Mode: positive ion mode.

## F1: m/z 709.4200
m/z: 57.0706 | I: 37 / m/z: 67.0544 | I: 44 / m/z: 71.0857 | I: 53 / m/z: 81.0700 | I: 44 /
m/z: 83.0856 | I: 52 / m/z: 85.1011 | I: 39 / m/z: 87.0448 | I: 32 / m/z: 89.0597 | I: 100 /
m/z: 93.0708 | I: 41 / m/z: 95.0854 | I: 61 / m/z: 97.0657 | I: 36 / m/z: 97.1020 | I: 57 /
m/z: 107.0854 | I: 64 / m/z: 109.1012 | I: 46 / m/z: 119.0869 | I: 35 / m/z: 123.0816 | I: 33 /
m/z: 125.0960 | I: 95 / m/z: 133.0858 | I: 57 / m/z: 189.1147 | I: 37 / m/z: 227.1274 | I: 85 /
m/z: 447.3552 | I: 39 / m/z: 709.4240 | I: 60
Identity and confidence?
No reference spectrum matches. No confident formula. Fragments with one fitting formula: 109.1012 C8H13+, 107.0854 C8H11+, 97.1020 C7H13+, 97.0657 C6H9O+, 95.0854 C7H11+, 93.0708 C7H9+, 89.0597 C4H9O2+, 87.0448 C4H7O2+, 85.1011 C6H13+, 83.0856 C6H11+, 81.0700 C6H9+, 71.0857 C5H11+, 67.0544 C5H7+, 57.0706 C4H9+. Often a marker: 89.0597 (polyethylene glycol unit); isomers are possible. RT 5.3 min.

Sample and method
Organism: Homo sapiens
Acquired on: Q Exactive
Preparation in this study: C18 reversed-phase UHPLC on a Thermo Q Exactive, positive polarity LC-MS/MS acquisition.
Material: feces
Method: C18 RP-UHPLC, positive mode, Q Exactive
Dataset: ONR HumanStudy
Tags: Sleep
